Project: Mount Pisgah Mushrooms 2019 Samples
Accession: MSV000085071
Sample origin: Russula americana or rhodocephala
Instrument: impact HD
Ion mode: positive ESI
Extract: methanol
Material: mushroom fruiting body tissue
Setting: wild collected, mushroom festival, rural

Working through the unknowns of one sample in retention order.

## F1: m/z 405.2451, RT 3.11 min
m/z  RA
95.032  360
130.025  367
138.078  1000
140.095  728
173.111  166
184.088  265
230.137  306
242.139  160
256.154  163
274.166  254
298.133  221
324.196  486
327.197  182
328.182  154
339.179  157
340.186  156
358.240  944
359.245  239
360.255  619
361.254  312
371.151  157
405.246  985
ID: Losses from the precursor: CO2 to 361.254, C6H6 to 327.197.

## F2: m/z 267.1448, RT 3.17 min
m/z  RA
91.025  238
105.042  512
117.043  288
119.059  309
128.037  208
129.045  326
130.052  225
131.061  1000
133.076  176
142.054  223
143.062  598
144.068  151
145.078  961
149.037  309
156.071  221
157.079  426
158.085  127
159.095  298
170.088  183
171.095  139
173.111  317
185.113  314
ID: By mass alone: 133.076 C8H9N2+, 131.061 C8H7N2+.

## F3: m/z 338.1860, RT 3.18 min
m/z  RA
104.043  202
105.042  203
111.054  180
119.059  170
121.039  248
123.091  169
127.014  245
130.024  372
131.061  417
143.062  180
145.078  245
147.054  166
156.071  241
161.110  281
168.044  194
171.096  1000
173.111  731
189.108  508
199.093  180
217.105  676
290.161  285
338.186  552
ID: By mass alone: 131.061 C8H7N2+, 123.091 C7H11N2+.

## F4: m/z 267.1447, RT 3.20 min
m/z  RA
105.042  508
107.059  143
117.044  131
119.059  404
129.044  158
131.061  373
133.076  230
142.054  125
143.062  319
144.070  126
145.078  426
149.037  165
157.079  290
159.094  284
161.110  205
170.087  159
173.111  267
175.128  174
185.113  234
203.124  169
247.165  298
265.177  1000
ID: By mass alone: 133.076 C8H9N2+, 131.061 C8H7N2+, 129.044 C8H5N2+.

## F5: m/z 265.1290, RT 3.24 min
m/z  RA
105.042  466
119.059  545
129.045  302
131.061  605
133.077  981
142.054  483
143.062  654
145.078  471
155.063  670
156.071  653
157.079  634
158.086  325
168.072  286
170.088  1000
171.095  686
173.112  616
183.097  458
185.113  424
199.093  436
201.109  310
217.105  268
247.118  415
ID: Best ion formula, uncertain: C12H17N4O3+. A better scan would help confirm this. Much of the strong signal is not assigned to this ion.

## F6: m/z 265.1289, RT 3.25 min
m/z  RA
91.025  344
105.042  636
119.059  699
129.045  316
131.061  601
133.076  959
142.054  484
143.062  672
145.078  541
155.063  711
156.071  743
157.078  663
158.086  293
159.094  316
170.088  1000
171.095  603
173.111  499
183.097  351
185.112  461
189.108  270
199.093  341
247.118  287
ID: Best ion formula, uncertain: C12H17N4O3+. A better scan would help confirm this. Much of the strong signal is not assigned to this ion.

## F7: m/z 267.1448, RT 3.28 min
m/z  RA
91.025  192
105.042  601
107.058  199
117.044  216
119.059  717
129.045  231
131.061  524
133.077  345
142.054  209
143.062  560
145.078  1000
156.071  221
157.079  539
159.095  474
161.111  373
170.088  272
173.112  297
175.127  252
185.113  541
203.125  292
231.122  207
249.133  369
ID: Losses from the precursor: H2O to 249.133. By mass alone: 131.061 C8H7N2+, 129.045 C8H5N2+.

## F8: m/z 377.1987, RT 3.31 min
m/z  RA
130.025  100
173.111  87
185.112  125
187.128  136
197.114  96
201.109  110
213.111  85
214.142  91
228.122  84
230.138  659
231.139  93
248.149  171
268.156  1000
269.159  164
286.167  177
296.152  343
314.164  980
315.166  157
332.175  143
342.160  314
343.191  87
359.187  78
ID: Losses from the precursor: H2O + NH3 to 342.160, CH3NO to 332.175.

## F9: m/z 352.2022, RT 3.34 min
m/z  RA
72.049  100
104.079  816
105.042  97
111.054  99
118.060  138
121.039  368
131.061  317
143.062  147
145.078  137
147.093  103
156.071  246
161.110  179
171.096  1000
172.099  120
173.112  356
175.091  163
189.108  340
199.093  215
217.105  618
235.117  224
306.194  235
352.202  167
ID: By mass alone: 131.061 C8H7N2+.

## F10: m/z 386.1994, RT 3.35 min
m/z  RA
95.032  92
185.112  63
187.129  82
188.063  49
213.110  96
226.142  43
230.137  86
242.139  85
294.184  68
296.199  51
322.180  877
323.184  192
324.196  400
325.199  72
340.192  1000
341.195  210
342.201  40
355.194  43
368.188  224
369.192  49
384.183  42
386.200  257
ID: Losses from the precursor: H2O to 368.188, CH2O2 to 340.192.

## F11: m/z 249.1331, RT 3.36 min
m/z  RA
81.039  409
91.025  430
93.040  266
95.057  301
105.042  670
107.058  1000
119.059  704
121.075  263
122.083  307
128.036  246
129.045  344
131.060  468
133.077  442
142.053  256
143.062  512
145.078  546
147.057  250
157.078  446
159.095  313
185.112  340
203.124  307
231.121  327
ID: Losses from the precursor: H2O to 231.121. By mass alone: 131.060 C8H7N2+, 129.045 C8H5N2+, 121.075 C7H9N2+.

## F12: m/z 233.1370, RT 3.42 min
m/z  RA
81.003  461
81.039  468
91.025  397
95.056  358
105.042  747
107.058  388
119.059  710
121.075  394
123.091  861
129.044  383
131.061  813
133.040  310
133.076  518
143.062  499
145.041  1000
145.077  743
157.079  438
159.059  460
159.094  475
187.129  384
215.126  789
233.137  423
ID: Losses from the precursor: H2O to 215.126. By mass alone: 123.091 C7H11N2+.

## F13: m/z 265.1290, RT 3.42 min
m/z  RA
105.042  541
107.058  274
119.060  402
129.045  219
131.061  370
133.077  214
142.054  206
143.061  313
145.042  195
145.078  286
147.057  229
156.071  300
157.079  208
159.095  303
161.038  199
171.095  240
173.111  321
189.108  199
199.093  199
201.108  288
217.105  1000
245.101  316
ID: Best ion formula, uncertain: C12H17N4O3+. Much of the strong signal is not assigned to this ion.

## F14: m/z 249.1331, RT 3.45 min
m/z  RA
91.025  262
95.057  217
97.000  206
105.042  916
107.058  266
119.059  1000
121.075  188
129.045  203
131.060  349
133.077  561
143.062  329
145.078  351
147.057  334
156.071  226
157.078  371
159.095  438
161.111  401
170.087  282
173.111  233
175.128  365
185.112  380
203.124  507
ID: By mass alone: 131.060 C8H7N2+, 129.045 C8H5N2+, 121.075 C7H9N2+.

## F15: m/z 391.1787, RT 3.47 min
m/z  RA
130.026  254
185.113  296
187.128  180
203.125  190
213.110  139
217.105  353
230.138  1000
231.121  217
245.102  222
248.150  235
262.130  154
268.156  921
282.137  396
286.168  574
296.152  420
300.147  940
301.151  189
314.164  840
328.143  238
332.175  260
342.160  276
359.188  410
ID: No confident match or formula.

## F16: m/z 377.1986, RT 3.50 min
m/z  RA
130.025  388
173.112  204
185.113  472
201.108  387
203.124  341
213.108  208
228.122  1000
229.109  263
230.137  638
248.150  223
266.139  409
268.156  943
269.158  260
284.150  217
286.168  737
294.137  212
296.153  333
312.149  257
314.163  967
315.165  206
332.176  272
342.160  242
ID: Losses from the precursor: H2O + NH3 to 342.160, CH3NO to 332.176.

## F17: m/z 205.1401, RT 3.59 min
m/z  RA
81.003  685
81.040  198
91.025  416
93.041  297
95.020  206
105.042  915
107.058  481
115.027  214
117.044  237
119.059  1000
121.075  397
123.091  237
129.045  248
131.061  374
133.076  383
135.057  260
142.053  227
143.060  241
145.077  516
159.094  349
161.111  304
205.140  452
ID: By mass alone: 123.091 C7H11N2+.

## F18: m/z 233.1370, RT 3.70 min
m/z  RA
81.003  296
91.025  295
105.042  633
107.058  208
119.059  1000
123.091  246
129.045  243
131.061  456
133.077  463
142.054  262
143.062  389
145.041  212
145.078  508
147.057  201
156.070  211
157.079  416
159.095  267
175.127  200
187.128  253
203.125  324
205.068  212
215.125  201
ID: Losses from the precursor: H2O to 215.125, CH2O to 203.125. By mass alone: 123.091 C7H11N2+.

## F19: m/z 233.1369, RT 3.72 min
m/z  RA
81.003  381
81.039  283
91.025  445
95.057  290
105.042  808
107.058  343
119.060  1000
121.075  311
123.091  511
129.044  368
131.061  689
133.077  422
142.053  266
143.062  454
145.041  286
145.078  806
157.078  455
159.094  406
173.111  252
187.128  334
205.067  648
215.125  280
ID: Losses from the precursor: H2O to 215.125. By mass alone: 123.091 C7H11N2+, 121.075 C7H9N2+.

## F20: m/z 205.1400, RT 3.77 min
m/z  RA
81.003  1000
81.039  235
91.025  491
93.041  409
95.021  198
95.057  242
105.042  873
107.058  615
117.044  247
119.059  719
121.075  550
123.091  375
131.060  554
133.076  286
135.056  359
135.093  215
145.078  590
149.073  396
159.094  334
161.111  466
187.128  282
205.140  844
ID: Losses from the precursor: H2O to 187.128. By mass alone: 123.091 C7H11N2+.

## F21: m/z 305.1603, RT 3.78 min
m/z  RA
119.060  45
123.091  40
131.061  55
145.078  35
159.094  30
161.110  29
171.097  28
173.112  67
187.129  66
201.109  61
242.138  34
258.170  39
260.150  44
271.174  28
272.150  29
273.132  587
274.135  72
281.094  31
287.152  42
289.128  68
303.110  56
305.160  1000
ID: Formula candidates: C14H25O7+ (score 0.32, explains 21%). By mass alone: 131.061 C8H7N2+, 119.060 C7H7N2+.

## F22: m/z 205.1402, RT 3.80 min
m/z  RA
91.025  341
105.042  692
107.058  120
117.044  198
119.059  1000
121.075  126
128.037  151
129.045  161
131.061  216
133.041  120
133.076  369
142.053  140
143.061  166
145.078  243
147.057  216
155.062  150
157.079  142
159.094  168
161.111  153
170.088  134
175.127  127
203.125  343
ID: No annotation.
